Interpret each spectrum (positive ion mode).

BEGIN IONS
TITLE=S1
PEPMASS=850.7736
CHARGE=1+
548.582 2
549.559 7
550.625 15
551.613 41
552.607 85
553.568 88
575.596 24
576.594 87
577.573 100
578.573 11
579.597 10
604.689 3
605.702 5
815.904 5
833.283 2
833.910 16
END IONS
Tentative composition C53H102NO6+. What was isolated is the M+2 isotope of that ion. Observed at 1671 s.

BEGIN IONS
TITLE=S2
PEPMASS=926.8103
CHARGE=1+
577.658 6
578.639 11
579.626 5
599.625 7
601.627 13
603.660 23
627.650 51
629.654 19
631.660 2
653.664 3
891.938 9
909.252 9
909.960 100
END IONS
Tentative composition C59H108NO6+. A better scan would help confirm this. Observed at 1671 s.

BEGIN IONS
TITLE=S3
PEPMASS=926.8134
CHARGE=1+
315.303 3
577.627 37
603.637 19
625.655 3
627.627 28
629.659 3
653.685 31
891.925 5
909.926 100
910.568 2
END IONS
Composition C59H108NO6+; not identified further. A better scan would help confirm this. Observed at 1681 s.

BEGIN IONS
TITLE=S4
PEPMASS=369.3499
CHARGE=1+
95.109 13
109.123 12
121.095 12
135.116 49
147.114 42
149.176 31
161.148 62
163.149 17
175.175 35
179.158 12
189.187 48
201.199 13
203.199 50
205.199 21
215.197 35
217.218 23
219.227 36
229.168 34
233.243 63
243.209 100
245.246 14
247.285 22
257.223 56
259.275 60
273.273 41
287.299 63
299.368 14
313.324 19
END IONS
Tentative composition C27H45+. A better scan would help confirm this. Much of the strong signal is not assigned to this ion. Observed at 1684 s.

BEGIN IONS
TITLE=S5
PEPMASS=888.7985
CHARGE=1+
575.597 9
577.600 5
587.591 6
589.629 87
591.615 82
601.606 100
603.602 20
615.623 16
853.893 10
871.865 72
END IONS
Tentative composition C56H106NO6+. Observed at 1686 s.

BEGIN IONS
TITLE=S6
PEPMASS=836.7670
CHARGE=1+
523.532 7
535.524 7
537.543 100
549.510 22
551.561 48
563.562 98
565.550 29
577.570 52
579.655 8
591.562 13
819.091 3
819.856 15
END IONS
Tentative composition C52H102NO6+. A better scan would help confirm this. Observed at 1686 s.

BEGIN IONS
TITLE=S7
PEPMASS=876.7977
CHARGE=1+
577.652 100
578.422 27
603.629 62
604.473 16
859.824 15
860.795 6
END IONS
Tentative composition C55H106NO6+. A better scan would help confirm this. Observed at 1688 s.

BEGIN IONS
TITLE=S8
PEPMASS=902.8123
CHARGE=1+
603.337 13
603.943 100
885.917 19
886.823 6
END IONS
Tentative composition C57H108NO6+. Much of the strong signal is not assigned to this ion. Observed at 1688 s.

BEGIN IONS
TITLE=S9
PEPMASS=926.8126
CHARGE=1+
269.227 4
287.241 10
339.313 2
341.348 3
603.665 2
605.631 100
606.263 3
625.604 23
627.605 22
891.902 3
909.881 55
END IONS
Tentative composition C59H108NO6+. Observed at 1690 s.

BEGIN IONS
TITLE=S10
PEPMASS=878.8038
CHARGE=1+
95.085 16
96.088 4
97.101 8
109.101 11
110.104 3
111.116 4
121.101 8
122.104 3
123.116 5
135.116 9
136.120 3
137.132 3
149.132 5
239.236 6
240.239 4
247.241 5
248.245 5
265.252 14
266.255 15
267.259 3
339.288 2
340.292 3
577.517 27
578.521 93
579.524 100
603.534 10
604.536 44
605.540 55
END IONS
Tentative composition C55H106NO6+. What was isolated is the M+2 isotope of that ion. Observed at 1690 s.

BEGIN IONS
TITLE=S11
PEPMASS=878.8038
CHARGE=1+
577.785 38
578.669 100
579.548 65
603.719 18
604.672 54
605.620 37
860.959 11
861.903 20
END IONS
Composition C55H106NO6+; not identified further. What was isolated is the M+2 isotope of that ion. Observed at 1690 s.

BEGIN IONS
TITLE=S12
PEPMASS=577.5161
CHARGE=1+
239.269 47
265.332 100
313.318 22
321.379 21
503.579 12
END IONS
Composition C37H69O4+; not identified further. A better scan would help confirm this. Observed at 1691 s.

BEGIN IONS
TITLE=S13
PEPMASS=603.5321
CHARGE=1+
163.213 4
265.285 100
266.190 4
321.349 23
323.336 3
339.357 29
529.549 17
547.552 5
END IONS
Composition C39H71O4+; not identified further. A better scan would help confirm this. Observed at 1691 s.

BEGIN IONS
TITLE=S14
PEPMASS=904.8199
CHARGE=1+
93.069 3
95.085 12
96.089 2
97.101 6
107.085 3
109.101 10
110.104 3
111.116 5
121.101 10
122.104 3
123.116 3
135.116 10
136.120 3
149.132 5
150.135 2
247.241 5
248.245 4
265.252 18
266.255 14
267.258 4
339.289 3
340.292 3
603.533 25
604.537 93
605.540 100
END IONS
Tentative composition C57H108NO6+. What was isolated is the M+2 isotope of that ion. Observed at 1692 s.

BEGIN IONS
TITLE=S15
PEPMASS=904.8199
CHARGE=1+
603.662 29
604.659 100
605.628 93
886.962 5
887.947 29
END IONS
Composition C57H108NO6+; not identified further. What was isolated is the M+2 isotope of that ion. Observed at 1692 s.

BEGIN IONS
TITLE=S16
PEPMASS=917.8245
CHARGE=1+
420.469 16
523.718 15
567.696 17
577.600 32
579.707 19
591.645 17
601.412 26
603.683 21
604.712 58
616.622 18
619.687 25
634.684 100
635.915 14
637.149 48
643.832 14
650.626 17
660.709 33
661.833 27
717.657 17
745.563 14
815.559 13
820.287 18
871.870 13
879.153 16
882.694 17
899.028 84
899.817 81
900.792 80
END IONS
Tentative composition C57H109N2O6+. This ion alone may not settle the call. Observed at 1693 s.

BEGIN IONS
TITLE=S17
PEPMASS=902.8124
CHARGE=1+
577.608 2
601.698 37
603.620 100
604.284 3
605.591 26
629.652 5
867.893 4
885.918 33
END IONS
Composition C57H108NO6+; not identified further. A better scan would help confirm this. Observed at 1698 s.

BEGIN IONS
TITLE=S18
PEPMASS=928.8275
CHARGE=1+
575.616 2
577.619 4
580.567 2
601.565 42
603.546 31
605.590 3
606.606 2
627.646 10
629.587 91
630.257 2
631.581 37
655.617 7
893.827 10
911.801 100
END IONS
Tentative composition C59H110NO6+. Observed at 1699 s.
Fragment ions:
911.801 C59H107O6+
629.587 C42H77O3+

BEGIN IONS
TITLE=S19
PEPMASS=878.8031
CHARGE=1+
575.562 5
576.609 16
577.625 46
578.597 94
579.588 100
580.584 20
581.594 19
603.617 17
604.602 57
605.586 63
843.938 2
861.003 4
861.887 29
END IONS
Tentative composition C55H106NO6+. What was isolated is the M+2 isotope of that ion. Observed at 1700 s.

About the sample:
Source: Homo sapiens
Instrument: LTQ Velos ETD
Material: blood plasma
Method: LC-MS/MS lipidomics positive mode
Clinical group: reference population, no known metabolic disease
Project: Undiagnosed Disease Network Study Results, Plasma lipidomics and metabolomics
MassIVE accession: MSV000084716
